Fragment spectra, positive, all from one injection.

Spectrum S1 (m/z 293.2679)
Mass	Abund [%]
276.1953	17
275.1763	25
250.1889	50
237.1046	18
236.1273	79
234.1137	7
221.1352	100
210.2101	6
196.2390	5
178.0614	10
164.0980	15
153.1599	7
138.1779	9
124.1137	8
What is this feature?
Ion formula C17H33N4+; adduct and structure open. A better scan would help confirm this. Some main peaks are unassigned, so the spectrum may be mixed. Elutes at 11.4 min.

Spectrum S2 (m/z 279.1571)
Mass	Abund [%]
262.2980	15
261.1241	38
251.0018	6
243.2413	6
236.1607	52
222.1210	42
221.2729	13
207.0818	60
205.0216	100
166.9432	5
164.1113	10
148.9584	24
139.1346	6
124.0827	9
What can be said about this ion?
Tentative composition C16H23O4+. A better scan would help confirm this. Some main peaks are unassigned, so the spectrum may be mixed. Elutes at 11.5 min.

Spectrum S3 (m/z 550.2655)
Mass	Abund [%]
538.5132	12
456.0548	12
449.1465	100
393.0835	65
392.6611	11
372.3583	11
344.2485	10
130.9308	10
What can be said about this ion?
Tentative composition C34H36N3O4+. (p = 0.62). Elutes at 11.7 min.
Peaks:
- 344.2485: C26H32+•
- 393.0835: C24H13N2O4+
- 449.1465: C28H21N2O4+

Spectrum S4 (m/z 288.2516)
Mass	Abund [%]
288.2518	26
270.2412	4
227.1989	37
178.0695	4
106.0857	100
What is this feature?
[M+H]+ of C16H33NO3; probably Lauryl diethanolamide, CCCCCCCCCCCC(=O)N(CCO)CCO or a near isomer. Class: Fatty Acyls. (p = 0.83). Elutes at 11.9 min.
Structure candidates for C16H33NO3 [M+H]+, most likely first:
- 0.43 Lauryl diethanolamide, CCCCCCCCCCCC(=O)N(CCO)CCO
- 0.57 none of these
Peaks:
- 106.0857: C4H12NO2+
- 227.1989: C14H27O2+
- 270.2412: C16H32NO2+
- 288.2518: C16H34NO3+ precursor

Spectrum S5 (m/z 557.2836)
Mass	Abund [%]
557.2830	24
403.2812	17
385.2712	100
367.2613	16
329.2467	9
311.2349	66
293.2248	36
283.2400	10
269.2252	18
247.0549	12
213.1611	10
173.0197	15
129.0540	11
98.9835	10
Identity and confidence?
Probably LPG 22:6, C28H45O9P, as [M+H]+. (p = 0.84). Elutes at 12.0 min.
Peaks:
- 98.9835: H4O4P+
- 129.0540: C6H9O3+
- 173.0197: C3H10O6P+
- 269.2252: C20H29+
- 283.2400: C21H31+
- 293.2248: C22H29+
- 311.2349: C22H31O+
- 329.2467: C22H33O2+
- 367.2613: C25H35O2+
- 385.2712: C25H37O3+
- 403.2812: C25H39O4+
- 557.2830: C28H46O9P+ precursor

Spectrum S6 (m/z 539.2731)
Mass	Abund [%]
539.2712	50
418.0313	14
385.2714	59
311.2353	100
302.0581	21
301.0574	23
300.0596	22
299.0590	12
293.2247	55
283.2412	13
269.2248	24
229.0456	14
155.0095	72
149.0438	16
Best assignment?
Tentative composition C28H44O8P+. Another ion of the same compound would help confirm this. (p = 0.80). Elutes at 12.1 min.
Peaks:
- 149.0438: C5H9O5+
- 155.0095: C3H8O5P+
- 229.0456: C6H14O7P+
- 269.2248: C20H29+
- 283.2412: C21H31+
- 293.2247: C22H29+
- 311.2353: C22H31O+
- 385.2714: C25H37O3+
- 539.2712: C28H44O8P+ precursor

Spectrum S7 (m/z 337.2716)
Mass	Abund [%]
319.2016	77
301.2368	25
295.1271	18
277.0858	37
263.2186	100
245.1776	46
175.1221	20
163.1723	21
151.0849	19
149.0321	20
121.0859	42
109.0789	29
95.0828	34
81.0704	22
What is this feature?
Ion formula C21H37O3+; adduct and structure open. A better scan would help confirm this. Some main peaks are unassigned, so the spectrum may be mixed. Elutes at 12.5 min.

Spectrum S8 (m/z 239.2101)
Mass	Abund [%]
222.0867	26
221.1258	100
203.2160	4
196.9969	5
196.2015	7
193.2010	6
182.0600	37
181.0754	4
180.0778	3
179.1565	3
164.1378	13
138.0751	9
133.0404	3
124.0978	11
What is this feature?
Ion formula C14H27N2O+; adduct and structure open. A better scan would help confirm this. Some main peaks are unassigned, so the spectrum may be mixed. Elutes at 12.5 min.

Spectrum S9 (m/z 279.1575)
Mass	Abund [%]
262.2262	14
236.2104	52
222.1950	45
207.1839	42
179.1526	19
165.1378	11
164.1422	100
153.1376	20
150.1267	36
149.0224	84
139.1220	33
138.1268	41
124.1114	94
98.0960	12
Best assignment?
Tentative composition C16H23O4+. Elutes at 12.6 min.

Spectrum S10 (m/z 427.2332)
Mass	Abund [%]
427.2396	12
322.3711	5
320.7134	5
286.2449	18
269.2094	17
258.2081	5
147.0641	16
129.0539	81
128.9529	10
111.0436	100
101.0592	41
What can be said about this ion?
Tentative formulas, best first: C19H41O6P2+ (score 0.57, explains 75%). If right, neutral C19H40O6P2, [M+H]+. If C19H41O6P2+: peaks explained: 269.2094 C16H29O3+, 129.0539 C6H9O3+, 111.0436 C6H7O2+, 101.0592 C5H9O2+. Elutes at 12.7 min.

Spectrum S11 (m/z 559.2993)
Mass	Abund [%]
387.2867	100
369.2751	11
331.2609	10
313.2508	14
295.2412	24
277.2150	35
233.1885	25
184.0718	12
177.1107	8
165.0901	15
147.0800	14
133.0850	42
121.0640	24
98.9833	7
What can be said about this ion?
A weak lead: LPG 22:5, C28H47O9P, [M+H]+. (p = 0.54). Elutes at 13.3 min.
Peaks:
- 98.9833: H4O4P+
- 121.0640: C8H9O+
- 133.0850: C6H13O3+
- 147.0800: C10H11O+
- 165.0901: C10H13O2+
- 177.1107: C8H17O4+
- 184.0718: C9H12O4+•
- 233.1885: C16H25O+
- 277.2150: C18H29O2+
- 295.2412: C22H31+
- 313.2508: C22H33O+
- 331.2609: C22H35O2+
- 387.2867: C25H39O3+

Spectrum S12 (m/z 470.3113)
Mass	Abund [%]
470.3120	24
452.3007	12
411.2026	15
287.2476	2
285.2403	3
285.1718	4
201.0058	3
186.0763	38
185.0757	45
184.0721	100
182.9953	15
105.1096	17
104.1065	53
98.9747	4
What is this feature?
Precursor loses H2O to 452.3007. Fragments with one fitting formula: 104.1065 C5H14NO+. Commonly read as 104.1065 (choline), though other structures fit. Elutes at 13.3 min.

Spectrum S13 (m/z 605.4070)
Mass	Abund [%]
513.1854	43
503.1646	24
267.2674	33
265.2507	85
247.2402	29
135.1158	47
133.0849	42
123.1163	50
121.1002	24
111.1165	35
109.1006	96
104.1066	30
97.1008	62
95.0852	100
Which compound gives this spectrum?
Fragments with one fitting formula: 135.1158 C10H15+, 123.1163 C9H15+, 121.1002 C9H13+, 111.1165 C8H15+, 109.1006 C8H13+, 104.1066 C5H14NO+, 97.1008 C7H13+, 95.0852 C7H11+. Commonly read as 104.1066 (choline), though other structures fit. Elutes at 13.4 min.

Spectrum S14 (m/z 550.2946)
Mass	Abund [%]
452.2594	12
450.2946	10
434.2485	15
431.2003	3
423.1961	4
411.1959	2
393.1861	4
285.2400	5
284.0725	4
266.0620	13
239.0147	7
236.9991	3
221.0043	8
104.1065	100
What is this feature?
Fragments with one fitting formula: 104.1065 C5H14NO+. Commonly read as 104.1065 (choline), though other structures fit. Tentative formulas, best first: C27H45NNaO9+ (score 0.25, explains 100%). Elutes at 13.5 min.

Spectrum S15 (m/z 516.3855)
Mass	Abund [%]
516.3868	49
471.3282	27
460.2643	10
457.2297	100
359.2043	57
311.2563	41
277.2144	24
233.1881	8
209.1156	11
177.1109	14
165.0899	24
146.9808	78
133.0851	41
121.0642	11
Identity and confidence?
Precursor loses C2H7N to 471.3282. Fragments with one fitting formula: 133.0851 C6H13O3+, 121.0642 C8H9O+. Commonly read as 133.0851 (polyethylene glycol unit), though other structures fit. Elutes at 13.6 min.

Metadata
Species: Mus musculus
Material: lung
Strain: C57BL/6J
Method: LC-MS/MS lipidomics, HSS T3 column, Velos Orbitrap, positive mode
Dataset: Lipidomics reveals dramatic lipid compositional changes in the maturing postnatal lung
Accession: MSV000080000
